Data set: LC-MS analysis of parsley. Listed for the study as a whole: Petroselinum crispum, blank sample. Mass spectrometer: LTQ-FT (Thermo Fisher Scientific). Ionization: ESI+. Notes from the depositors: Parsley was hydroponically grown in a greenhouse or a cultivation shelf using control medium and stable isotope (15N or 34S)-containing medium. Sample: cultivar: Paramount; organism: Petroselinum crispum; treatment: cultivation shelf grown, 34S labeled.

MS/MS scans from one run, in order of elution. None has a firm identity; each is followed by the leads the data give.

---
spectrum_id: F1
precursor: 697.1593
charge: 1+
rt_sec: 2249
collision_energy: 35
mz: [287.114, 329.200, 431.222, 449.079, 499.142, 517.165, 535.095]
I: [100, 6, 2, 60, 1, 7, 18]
Ion C30H33O19+, likely [M+H]+ of C30H32O19; structure open. Likely class: Flavonoids. This scan alone may not settle the call. Confidence 0.71.
Assigned peaks: m/z 535.095 C20H23O17+; m/z 449.079 C13H21O17+; m/z 287.114 C13H19O7+

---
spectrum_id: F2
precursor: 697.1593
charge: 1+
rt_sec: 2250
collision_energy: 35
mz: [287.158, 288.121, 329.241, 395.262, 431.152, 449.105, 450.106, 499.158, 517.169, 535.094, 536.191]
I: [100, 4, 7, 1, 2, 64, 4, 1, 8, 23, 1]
Tentative composition C30H33O19+. This scan alone may not settle the call. Much of the strong signal is not assigned to this ion.

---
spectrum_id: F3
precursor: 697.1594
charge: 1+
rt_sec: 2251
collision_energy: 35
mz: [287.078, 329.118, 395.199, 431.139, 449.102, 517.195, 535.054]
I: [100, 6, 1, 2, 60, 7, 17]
Tentative composition C30H33O19+. This scan alone may not settle the call.
